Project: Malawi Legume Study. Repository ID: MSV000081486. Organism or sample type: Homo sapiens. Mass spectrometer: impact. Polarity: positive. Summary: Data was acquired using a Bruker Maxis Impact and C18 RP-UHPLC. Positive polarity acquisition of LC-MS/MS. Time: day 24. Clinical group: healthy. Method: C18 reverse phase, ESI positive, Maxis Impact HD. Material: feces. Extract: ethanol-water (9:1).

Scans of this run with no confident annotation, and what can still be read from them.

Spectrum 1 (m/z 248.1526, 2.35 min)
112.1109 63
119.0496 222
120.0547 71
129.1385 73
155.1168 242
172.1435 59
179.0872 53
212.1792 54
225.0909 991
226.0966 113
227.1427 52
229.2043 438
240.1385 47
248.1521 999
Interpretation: By mass alone: 172.1435 C8H18N3O+, 129.1385 C7H17N2+, 112.1109 C7H14N+.

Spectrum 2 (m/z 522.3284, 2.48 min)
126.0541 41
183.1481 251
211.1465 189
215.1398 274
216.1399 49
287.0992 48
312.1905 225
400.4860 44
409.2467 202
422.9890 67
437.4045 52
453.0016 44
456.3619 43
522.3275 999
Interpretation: Likely formula C26H43N5O6 ([M+H]+, ion C26H44N5O6+). Likely class: Polypeptides. A better scan would help confirm this.
Structure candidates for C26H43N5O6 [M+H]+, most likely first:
CCC(C)C(N)C(=O)N1CCCC1C(=O)N1CCCC1C(=O)N1CCCC1C(=O)NC(C(=O)O)C(C)C (in silico), p=0.08
CC(C)CC(N)C(=O)N1CCCC1C(=O)N1CCCC1C(=O)N1CCCC1C(=O)NC(C(=O)O)C(C)C (in silico), p=0.07
other, p=0.85
Peak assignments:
m/z 522.3275 C26H44N5O6+ (precursor)
m/z 312.1905 C15H26N3O4+
m/z 287.0992 C10H15N4O6+
m/z 216.1399 C14H18NO+
m/z 215.1398 C10H19N2O3+
m/z 126.0541 C6H8NO2+

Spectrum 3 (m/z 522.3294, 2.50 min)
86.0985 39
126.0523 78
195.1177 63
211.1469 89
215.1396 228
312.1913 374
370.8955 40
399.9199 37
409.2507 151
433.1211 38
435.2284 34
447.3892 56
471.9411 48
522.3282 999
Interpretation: Likely formula C26H43N5O6 ([M+H]+, ion C26H44N5O6+). Likely class: Polypeptides. A better scan would help confirm this.
Structure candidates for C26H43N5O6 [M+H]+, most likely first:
CCC(C)C(N)C(=O)N1CCCC1C(=O)N1CCCC1C(=O)N1CCCC1C(=O)NC(C(=O)O)C(C)C (in silico), p=0.08
CC(C)CC(N)C(=O)N1CCCC1C(=O)N1CCCC1C(=O)N1CCCC1C(=O)NC(C(=O)O)C(C)C (in silico), p=0.07
other, p=0.85
Peak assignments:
m/z 522.3282 C26H44N5O6+ (precursor)
m/z 409.2507 C25H33N2O3+ (loss of CH11N3O3)
m/z 312.1913 C15H26N3O4+
m/z 215.1396 C10H19N2O3+
m/z 211.1469 C16H19+
m/z 195.1177 C15H15+

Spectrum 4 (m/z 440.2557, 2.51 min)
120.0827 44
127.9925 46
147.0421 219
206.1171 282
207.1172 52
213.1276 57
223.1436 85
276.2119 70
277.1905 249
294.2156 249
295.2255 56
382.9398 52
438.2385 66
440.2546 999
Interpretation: Likely formula C25H33N3O4 ([M+H]+, ion C25H34N3O4+).
Structure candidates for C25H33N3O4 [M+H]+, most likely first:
O=C(C=Cc1ccc(O)cc1)NCCCCNCCCNC(=O)CCc1ccc(O)cc1 (in silico), p=0.13
other, p=0.87
Peak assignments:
m/z 440.2546 C25H34N3O4+ (precursor)
m/z 294.2156 C16H28N3O2+ (loss of C9H6O2)
m/z 277.1905 C16H25N2O2+ (loss of C9H9NO2)
m/z 223.1436 C12H19N2O2+
m/z 213.1276 C15H17O+
m/z 207.1172 C16H15+
m/z 206.1171 C12H16NO2+

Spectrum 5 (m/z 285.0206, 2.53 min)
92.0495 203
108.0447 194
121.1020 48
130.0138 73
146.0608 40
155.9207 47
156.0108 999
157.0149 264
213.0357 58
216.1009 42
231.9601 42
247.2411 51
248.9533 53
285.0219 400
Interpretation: Likely Sulfachloropyridazine, Nc1ccc(S(=O)(=O)Nc2ccc(Cl)nn2)cc1 (C10H9ClN4O2S, [M+H]+). Likely class: Benzene and substituted derivatives.
Structure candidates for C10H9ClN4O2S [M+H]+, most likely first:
Sulfachloropyridazine, Nc1ccc(S(=O)(=O)Nc2ccc(Cl)nn2)cc1, p=0.87
Sulfaclozine, Nc1ccc(S(=O)(=O)Nc2cncc(Cl)n2)cc1, p=0.04
other, p=0.09
Peak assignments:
m/z 285.0219 C10H10ClN4O2S+ (precursor)
m/z 156.0108 C6H6NO2S+ (loss of C4H4ClN3)
m/z 146.0608 C9H8NO+ (loss of CH2ClN3OS)
m/z 108.0447 C6H6NO+ (loss of C4H4ClN3OS)
m/z 92.0495 C6H6N+ (loss of C4H4ClN3O2S)

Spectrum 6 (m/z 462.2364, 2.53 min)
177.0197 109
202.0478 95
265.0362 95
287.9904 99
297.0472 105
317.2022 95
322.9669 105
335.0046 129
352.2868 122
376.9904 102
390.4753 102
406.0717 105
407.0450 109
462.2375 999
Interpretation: The ion is C25H33N3NaO4+. This ion alone may not settle the call.

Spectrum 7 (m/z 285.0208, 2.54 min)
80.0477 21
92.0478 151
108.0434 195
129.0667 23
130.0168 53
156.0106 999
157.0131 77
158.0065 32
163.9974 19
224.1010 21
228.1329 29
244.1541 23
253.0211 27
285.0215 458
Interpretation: Tentatively Sulfachloropyridazine, Nc1ccc(S(=O)(=O)Nc2ccc(Cl)nn2)cc1 (C10H9ClN4O2S, [M+H]+). Likely class: Benzene and substituted derivatives. A better scan would help confirm this.
Structure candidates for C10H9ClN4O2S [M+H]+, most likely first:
Sulfachloropyridazine, Nc1ccc(S(=O)(=O)Nc2ccc(Cl)nn2)cc1, p=0.52
Sulfaclozine, Nc1ccc(S(=O)(=O)Nc2cncc(Cl)n2)cc1, p=0.34
sulfachlorpyrazine, Nc1ccc(S(=O)(=O)Nc2cnc(Cl)cn2)cc1, p=0.03
other, p=0.11
Peak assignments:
m/z 285.0215 C10H10ClN4O2S+ (precursor)
m/z 156.0106 C6H6NO2S+ (loss of C4H4ClN3)
m/z 130.0168 C4H5ClN3+ (loss of C6H5NO2S)

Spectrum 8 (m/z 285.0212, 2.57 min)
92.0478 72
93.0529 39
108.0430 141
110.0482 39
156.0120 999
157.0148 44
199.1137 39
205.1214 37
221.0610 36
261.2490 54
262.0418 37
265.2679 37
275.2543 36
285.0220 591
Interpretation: Likely Sulfachloropyridazine, Nc1ccc(S(=O)(=O)Nc2ccc(Cl)nn2)cc1 (C10H9ClN4O2S, [M+H]+). Likely class: Benzene and substituted derivatives.
Structure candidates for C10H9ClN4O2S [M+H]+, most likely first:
Sulfachloropyridazine, Nc1ccc(S(=O)(=O)Nc2ccc(Cl)nn2)cc1, p=0.86
Sulfaclozine, Nc1ccc(S(=O)(=O)Nc2cncc(Cl)n2)cc1, p=0.04
other, p=0.10
Peak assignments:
m/z 285.0220 C10H10ClN4O2S+ (precursor)
m/z 156.0120 C6H6NO2S+ (loss of C4H4ClN3)

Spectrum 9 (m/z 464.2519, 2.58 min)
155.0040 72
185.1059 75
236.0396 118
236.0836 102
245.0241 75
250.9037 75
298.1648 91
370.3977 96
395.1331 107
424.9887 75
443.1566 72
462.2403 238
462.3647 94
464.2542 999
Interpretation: The ion is C25H35N3NaO4+. This ion alone may not settle the call.

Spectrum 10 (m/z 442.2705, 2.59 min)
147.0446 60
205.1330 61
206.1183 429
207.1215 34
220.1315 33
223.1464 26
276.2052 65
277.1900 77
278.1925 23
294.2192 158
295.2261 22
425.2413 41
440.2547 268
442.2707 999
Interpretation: Likely formula C25H35N3O4 ([M+H]+, ion C25H36N3O4+). Likely class: Phenols.
Structure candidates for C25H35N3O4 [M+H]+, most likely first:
NCCCCN(CCCNC(=O)CCc1ccc(O)cc1)C(=O)CCc1ccc(O)cc1 (in silico), p=0.11
O=C(CCc1ccc(O)cc1)NCCCCNCCCNC(=O)CCc1ccc(O)cc1 (in silico), p=0.05
other, p=0.84
Peak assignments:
m/z 442.2707 C25H36N3O4+ (precursor)
m/z 425.2413 C25H33N2O4+ (loss of NH3)
m/z 295.2261 C18H31O3+ (loss of C7H5N3O)
m/z 277.1900 C16H25N2O2+ (loss of C9H11NO2)
m/z 206.1183 C12H16NO2+
m/z 205.1330 C12H17N2O+
m/z 147.0446 C9H7O2+

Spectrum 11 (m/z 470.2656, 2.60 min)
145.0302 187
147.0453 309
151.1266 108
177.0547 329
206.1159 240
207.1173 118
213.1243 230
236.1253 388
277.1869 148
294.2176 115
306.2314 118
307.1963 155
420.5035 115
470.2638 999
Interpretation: Likely formula C26H35N3O5 ([M+H]+, ion C26H36N3O5+). A better scan would help confirm this.
Structure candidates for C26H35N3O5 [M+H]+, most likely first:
COc1cc(C=CC(=O)NCCCCNCCCNC(=O)CCc2ccc(O)cc2)ccc1O (in silico), p=0.07
COc1cc(C=CC(=O)NCCCNCCCCNC(=O)CCc2ccc(O)cc2)ccc1O (in silico), p=0.04
other, p=0.89
Peak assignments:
m/z 470.2638 C26H36N3O5+ (precursor)
m/z 294.2176 C16H28N3O2+ (loss of C10H8O3)
m/z 236.1253 C8H18N3O5+
m/z 213.1243 C10H17N2O3+
m/z 177.0547 C10H9O3+
m/z 147.0453 C9H7O2+

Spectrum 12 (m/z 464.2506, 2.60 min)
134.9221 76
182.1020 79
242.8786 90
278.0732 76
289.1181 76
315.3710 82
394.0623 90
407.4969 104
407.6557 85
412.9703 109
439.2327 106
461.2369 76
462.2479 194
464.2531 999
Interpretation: The ion is C25H35N3NaO4+. This ion alone may not settle the call.

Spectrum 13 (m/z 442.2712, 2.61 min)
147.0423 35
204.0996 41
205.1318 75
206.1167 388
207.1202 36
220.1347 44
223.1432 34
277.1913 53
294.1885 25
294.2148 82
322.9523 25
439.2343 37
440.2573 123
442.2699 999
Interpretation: Tentative composition C25H36N3O4+. A better scan would help confirm this.
Peak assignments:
m/z 442.2699 C25H36N3O4+ (precursor)
m/z 277.1913 C16H25N2O2+ (loss of C9H11NO2)
m/z 223.1432 C12H19N2O2+
m/z 220.1347 C13H18NO2+
m/z 206.1167 C12H16NO2+
m/z 204.0996 C7H14N3O4+

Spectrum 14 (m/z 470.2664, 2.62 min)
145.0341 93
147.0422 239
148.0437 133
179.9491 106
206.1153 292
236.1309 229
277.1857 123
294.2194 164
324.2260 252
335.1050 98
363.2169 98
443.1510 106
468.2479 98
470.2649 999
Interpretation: Likely formula C26H35N3O5 ([M+H]+, ion C26H36N3O5+). A better scan would help confirm this.
Structure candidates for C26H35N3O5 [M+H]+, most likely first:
COc1cc(C=CC(=O)NCCCCNCCCNC(=O)CCc2ccc(O)cc2)ccc1O (in silico), p=0.06
COc1cc(C=CC(=O)NCCCNCCCCNC(=O)CCc2ccc(O)cc2)ccc1O (in silico), p=0.04
other, p=0.90
Peak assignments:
m/z 470.2649 C26H36N3O5+ (precursor)
m/z 363.2169 C21H31O5+ (loss of C5H5N3)
m/z 324.2260 C17H30N3O3+ (loss of C9H6O2)

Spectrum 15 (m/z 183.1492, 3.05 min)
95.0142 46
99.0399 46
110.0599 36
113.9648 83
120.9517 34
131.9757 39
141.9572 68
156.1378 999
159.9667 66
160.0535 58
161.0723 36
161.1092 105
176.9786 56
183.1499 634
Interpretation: Likely formula C10H18N2O ([M+H]+, ion C10H19N2O+). A better scan would help confirm this.
Peak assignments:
m/z 183.1499 C10H19N2O+ (precursor)
m/z 156.1378 C9H18NO+ (loss of HCN)

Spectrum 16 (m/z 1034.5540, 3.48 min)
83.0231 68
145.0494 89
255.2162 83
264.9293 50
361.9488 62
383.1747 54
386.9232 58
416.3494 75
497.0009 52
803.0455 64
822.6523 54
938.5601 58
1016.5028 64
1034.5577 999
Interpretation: Likely Tomatine, CC1CCC2(NC1)OC1CC3C4CCC5CC(OC6OC(CO)C(OC7OC(CO)C(O)C(OC8OCC(O)C(O)C8O)C7OC7OC(CO)C(O)C(O)C7O)C(O)C6O)CCC5(C)C4CCC3(C)C1C2C or a close isomer (C50H83NO21, [M+H]+).

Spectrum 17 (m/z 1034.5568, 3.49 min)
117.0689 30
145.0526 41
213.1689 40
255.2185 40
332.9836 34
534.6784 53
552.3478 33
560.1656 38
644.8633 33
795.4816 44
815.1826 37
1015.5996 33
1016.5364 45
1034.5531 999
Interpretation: Tentative composition C50H84NO21+.

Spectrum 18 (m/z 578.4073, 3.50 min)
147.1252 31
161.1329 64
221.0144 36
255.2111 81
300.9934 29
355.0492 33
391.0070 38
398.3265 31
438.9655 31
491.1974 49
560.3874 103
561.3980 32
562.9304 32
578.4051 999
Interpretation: Tentative composition C33H56NO7+. A better scan would help confirm this.

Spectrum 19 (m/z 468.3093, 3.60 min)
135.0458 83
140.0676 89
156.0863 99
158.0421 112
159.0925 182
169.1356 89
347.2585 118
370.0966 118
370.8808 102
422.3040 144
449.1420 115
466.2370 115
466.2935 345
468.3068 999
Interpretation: Tentative composition C29H42NO4+. A better scan would help confirm this.

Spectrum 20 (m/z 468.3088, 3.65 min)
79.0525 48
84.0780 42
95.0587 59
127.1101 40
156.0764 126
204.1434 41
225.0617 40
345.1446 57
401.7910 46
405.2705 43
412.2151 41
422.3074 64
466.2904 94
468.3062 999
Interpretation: No confident match or formula.

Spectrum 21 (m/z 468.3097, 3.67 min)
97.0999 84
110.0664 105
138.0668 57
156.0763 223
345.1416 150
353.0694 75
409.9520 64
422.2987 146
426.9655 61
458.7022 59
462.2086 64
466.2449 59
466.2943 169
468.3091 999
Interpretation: By mass alone: 97.0999 C7H13+.

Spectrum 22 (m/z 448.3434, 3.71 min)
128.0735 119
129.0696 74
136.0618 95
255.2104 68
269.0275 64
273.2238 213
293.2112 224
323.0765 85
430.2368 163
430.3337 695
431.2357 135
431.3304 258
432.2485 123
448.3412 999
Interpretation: The ion is C27H46NO4+.

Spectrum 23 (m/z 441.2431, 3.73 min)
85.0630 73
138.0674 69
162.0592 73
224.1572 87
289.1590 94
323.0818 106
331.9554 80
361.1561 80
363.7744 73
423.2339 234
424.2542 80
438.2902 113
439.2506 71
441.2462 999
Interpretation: Precursor loses H2O to 423.2339.

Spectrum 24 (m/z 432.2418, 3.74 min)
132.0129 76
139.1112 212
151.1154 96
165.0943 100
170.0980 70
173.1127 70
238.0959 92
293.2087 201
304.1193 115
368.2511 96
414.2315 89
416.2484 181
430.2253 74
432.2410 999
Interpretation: Precursor loses H2O to 414.2315.

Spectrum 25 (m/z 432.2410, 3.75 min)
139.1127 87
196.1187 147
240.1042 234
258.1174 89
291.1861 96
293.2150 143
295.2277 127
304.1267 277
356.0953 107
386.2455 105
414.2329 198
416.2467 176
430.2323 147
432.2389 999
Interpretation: By mass alone: 139.1127 C9H15O+.

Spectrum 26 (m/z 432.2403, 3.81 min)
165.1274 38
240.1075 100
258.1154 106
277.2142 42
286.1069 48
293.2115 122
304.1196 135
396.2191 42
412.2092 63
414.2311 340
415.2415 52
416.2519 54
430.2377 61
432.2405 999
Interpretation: Precursor loses H2O to 414.2311, 2 H2O to 396.2191.

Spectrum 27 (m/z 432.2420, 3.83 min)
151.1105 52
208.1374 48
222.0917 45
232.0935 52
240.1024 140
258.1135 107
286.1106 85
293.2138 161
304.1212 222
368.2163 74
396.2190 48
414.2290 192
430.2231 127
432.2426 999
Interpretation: Precursor loses H2O to 414.2290, 2 H2O to 396.2190.

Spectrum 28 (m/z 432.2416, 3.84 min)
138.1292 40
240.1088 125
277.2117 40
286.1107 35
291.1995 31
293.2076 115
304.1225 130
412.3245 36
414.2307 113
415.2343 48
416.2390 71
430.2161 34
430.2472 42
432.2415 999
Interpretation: Precursor loses H2O to 414.2307.

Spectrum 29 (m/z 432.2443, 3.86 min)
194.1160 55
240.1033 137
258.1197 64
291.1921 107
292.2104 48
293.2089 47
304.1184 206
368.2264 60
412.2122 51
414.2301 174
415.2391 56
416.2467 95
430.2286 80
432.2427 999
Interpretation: Precursor loses CH2O2 + H2O to 368.2264.
